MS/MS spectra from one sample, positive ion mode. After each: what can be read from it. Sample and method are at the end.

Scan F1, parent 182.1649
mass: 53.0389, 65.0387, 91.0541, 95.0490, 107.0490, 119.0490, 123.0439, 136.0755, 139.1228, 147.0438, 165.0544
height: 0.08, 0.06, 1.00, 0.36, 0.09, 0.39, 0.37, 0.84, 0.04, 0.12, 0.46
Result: Fragments with one fitting formula: 65.0387 C5H5+, 53.0389 C4H5+. Observed at 9.6 min.

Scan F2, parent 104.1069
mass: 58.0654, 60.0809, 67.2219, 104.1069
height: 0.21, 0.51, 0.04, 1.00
annotation: C3H8N+ (C2H6O lost), C3H10N+ (C2H4O lost), -, C5H14NO+ precursor
Result: [M]+ of C5H14NO; a weak lead is Choline, C[N+](C)(C)CCO or something close to it. Observed at 9.9 min.
Structure candidates for C5H14NO [M]+, most likely first: Choline, C[N+](C)(C)CCO: 47%; not listed: 53%

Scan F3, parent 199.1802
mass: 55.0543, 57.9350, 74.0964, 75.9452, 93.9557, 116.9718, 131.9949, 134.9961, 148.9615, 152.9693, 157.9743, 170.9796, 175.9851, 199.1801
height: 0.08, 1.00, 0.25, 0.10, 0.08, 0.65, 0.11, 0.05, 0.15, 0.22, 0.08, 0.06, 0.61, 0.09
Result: Best ion formula, uncertain: C11H23N2O+. The call may need more than this one scan. Some main peaks are unassigned, so the spectrum may be mixed. Observed at 8.6 min.

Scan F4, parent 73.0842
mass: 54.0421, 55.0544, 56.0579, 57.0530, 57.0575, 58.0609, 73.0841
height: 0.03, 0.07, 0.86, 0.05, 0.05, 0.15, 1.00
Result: Ion formula C4H10N+; adduct and structure open. The selected precursor is its M+1 isotope peak. Observed at 9.0 min.

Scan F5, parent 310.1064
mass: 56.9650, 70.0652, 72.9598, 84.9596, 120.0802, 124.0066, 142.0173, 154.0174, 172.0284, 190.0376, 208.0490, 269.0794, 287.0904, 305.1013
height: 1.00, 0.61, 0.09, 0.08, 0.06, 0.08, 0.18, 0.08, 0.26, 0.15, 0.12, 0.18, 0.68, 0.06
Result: Fragments with one fitting formula: 120.0802 C8H10N+, 70.0652 C4H8N+. Commonly read as 70.0652 (proline immonium), though other structures fit. Observed at 9.3 min.

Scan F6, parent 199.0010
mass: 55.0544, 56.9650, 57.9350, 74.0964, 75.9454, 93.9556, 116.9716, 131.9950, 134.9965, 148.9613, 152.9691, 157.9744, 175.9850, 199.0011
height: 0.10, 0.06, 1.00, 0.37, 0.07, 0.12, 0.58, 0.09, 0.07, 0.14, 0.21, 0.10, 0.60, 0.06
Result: Likely inorganic or metal-containing ion. Observed at 9.8 min.

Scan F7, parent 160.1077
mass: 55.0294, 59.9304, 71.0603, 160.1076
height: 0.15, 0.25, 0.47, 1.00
annotation: C2H3N2+ (C4H11NO2 lost), -, C3H7N2+ (C3H7NO2 lost), C6H14N3O2+ precursor
Result: Ion C6H14N3O2+, likely [M+H]+ of C6H13N3O2; structure open. Observed at 9.5 min.

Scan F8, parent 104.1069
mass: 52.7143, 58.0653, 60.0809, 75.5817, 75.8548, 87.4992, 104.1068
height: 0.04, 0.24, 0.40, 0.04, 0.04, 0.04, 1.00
annotation: -, C3H8N+ (C2H6O lost), C3H10N+ (C2H4O lost), -, -, -, C5H14NO+ precursor
Result: [M]+ of C5H14NO; a weak lead is Choline, C[N+](C)(C)CCO or something close to it. Observed at 9.2 min.
Structure candidates for C5H14NO [M]+, most likely first: Choline, C[N+](C)(C)CCO: 47%; not listed: 53%

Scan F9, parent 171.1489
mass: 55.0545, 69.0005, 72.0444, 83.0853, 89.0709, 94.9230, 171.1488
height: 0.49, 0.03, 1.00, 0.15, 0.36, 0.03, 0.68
annotation: C4H7+ (C5H12N2O lost), -, C3H6NO+ (C6H13N lost), C6H11+ from *C1CCCCC1, C3H9N2O+ (C6H10 lost), -, C9H19N2O+ precursor
Result: Likely 3-Cyclohexyl-1,1-dimethylurea, CN(C)C(=O)NC1CCCCC1 (C9H18N2O, [M+H]+). Observed at 8.3 min.
Structure candidates for C9H18N2O [M+H]+, most likely first: 3-Cyclohexyl-1,1-dimethylurea, CN(C)C(=O)NC1CCCCC1: 71%; not listed: 29%

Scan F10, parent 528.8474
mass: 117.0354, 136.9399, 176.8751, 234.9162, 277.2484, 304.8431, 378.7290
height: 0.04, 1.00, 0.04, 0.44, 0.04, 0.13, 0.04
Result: Likely inorganic or metal-containing ion. Observed at 8.2 min.

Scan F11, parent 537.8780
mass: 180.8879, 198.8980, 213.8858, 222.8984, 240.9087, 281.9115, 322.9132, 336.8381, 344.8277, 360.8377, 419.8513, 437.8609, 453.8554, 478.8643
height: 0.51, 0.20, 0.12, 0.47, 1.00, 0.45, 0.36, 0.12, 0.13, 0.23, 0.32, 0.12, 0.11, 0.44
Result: Likely inorganic or metal-containing ion. Observed at 8.4 min.

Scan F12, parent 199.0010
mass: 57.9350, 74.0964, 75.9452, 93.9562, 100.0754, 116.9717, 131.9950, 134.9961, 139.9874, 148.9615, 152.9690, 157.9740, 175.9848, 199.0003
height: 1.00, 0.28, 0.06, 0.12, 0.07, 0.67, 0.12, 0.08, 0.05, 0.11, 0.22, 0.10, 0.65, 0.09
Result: Likely inorganic or metal-containing ion. Observed at 8.6 min.

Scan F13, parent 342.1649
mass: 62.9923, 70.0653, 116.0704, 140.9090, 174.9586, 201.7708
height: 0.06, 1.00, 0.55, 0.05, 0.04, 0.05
annotation: -, C4H8N+, C5H10NO2+, -, -, -
Result: Best ion formula, uncertain: C15H24N3O6+. Observed at 9.5 min.
Structure candidates for C15H23N3O6 [M+H]+, most likely first: Pro-Glu-Pro, O=C(O)CCC(NC(=O)C1CCCN1)C(=O)N1CCCC1C(=O)O: 42%; not listed: 58%

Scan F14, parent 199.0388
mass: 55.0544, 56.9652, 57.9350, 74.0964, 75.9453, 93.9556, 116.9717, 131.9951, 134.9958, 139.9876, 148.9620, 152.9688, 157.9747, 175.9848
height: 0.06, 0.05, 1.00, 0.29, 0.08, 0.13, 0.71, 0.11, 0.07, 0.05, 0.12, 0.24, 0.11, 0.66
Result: Likely inorganic or metal-containing ion. Observed at 8.5 min.

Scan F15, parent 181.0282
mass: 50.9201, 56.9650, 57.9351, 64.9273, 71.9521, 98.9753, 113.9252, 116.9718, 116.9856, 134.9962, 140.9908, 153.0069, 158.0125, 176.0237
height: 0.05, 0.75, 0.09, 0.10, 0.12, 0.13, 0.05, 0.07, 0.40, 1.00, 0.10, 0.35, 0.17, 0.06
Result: Reads as calcium adduct ion (CaC6H9N2O2+). Observed at 8.5 min.

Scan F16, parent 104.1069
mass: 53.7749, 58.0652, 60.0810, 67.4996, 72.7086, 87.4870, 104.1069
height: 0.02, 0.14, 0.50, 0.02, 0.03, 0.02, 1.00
annotation: -, C3H8N+ (C2H6O lost), C3H10N+ (C2H4O lost), -, -, -, C5H14NO+ precursor
Result: [M]+ of C5H14NO; a weak lead is Choline, C[N+](C)(C)CCO or something close to it. Observed at 8.5 min.
Structure candidates for C5H14NO [M]+, most likely first: Choline, C[N+](C)(C)CCO: 47%; not listed: 53%

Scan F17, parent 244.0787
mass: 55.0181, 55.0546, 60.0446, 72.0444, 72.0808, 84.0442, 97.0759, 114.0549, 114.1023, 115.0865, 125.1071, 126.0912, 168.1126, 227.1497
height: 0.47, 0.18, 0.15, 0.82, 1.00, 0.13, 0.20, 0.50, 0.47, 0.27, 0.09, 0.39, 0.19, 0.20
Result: Fragments with one fitting formula: 114.0549 C5H8NO2+, 97.0759 C5H9N2+, 84.0442 C4H6NO+, 72.0808 C4H10N+, 72.0444 C3H6NO+, 60.0446 C2H6NO+, 55.0546 C4H7+, 55.0181 C3H3O+. Formula candidates: C8H15NNaO6+ 0.08. Observed at 8.8 min.

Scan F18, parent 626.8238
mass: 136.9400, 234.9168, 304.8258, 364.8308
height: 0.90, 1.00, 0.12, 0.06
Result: Likely inorganic or metal-containing ion. Observed at 8.3 min.

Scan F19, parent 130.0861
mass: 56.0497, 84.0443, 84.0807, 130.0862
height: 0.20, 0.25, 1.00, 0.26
annotation: C3H6N+ (C3H6O2 lost), C4H6NO+ (C2H6O lost), C5H10N+ (CH2O2 lost), C6H12NO2+ precursor
Result: Tentatively Pipecolic acid, O=C(O)C1CCCCN1 (C6H11NO2, [M+H]+). Likely class: Carboxylic acids and derivatives. Observed at 9.6 min.
Structure candidates for C6H11NO2 [M+H]+, most likely first: Pipecolic acid, O=C(O)C1CCCCN1: 69%; not listed: 31%

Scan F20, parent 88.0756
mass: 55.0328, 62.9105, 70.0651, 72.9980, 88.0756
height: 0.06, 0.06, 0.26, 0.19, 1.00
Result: Ion C4H10NO+, likely [M+H]+ of C4H9NO; structure open. Observed at 8.5 min.

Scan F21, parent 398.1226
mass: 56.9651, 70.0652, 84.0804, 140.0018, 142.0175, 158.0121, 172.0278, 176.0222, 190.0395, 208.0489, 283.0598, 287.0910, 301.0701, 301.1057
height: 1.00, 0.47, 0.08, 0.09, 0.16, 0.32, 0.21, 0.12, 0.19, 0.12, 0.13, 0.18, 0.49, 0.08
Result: Fragments with one fitting formula: 84.0804 C5H10N+, 70.0652 C4H8N+. Commonly read as 70.0652 (proline immonium), though other structures fit. Observed at 9.4 min.

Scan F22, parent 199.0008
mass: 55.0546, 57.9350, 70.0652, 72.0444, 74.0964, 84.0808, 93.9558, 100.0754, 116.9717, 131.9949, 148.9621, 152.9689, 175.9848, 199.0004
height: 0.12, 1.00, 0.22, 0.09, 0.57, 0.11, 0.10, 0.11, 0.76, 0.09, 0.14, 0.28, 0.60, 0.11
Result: Likely inorganic or metal-containing ion. Observed at 9.4 min.

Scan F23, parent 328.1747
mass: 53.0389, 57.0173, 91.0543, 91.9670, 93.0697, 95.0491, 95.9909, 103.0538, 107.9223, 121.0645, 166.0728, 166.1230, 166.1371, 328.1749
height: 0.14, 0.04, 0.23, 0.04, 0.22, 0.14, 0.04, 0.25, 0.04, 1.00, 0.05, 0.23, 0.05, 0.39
annotation: C4H5+, -, C7H7+, -, C7H9+, C6H7O+, -, C8H7+, -, C8H9O+, -, C10H16NO+ (C6H10O5 lost), -, C16H26NO6+ precursor
Result: [M+H]+ of C16H25NO6; a weak lead is CN(C)CCc1ccc(OC2OC(CO)C(O)C(O)C2O)cc1 or something close to it. Observed at 9.1 min.
Structure candidates for C16H25NO6 [M+H]+, most likely first: CN(C)CCc1ccc(OC2OC(CO)C(O)C(O)C2O)cc1: 70%; not listed: 30%

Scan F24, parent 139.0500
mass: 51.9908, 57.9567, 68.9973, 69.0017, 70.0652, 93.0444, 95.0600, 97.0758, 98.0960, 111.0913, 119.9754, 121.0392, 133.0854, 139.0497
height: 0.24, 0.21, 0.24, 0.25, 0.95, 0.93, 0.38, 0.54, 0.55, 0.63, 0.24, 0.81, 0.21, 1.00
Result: Ion C6H7N2O2+, likely [M+H]+ of C6H6N2O2; structure open. Observed at 9.0 min.

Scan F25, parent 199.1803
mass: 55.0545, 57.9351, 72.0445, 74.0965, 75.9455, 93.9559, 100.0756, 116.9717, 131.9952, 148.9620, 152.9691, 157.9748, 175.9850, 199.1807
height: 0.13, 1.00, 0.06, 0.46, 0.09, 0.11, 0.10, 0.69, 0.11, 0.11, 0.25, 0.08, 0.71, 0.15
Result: Best ion formula, uncertain: C11H23N2O+. The call may need more than this one scan. Some main peaks are unassigned, so the spectrum may be mixed. Observed at 9.0 min.

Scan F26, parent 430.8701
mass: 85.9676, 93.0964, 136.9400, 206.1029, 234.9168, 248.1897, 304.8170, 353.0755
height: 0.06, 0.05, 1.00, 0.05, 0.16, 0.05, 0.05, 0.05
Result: Likely inorganic or metal-containing ion. Observed at 8.3 min.

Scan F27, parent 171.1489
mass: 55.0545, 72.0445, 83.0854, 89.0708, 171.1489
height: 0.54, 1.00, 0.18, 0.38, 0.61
annotation: C4H7+ (C5H12N2O lost), C3H6NO+ (C6H13N lost), C6H11+ from *C1CCCCC1, C3H9N2O+ (C6H10 lost), C9H19N2O+ precursor
Result: Likely 3-Cyclohexyl-1,1-dimethylurea, CN(C)C(=O)NC1CCCCC1 (C9H18N2O, [M+H]+). Observed at 9.2 min.
Structure candidates for C9H18N2O [M+H]+, most likely first: 3-Cyclohexyl-1,1-dimethylurea, CN(C)C(=O)NC1CCCCC1: 71%; not listed: 29%

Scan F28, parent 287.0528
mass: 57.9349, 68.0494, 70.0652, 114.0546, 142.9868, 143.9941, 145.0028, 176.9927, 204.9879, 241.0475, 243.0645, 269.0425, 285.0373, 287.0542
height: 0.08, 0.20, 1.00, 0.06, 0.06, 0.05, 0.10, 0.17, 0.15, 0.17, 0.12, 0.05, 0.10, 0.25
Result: Losses from the precursor: CH2O2 to 241.0475. Fragments with one fitting formula: 114.0546 C5H8NO2+, 70.0652 C4H8N+, 68.0494 C4H6N+. Commonly read as 70.0652 (proline immonium), though other structures fit. Observed at 9.4 min.

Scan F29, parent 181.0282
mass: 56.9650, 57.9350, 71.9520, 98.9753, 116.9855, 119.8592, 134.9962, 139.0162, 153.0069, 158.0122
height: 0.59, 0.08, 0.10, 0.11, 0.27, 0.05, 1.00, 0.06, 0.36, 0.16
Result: Reads as calcium adduct ion (CaC6H9N2O2+). Observed at 9.8 min.

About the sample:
Mass spectrometer: Q Exactive
Run type: pooled QC
Method: positive mode, MS2
Title: "BeerOmics" Cold Spring Harbor metabolomics course
